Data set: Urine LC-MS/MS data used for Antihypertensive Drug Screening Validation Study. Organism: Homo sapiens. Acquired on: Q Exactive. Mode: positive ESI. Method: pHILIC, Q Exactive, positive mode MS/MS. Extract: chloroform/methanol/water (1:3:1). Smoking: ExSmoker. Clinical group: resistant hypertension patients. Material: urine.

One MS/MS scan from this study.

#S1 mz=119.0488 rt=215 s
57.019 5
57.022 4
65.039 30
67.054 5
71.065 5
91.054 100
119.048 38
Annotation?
Small ions: 91.054 C7H7+, 67.054 C5H7+, 65.039 C5H5+. Often a marker: 91.054 (benzyl or tropylium); isomers are possible.
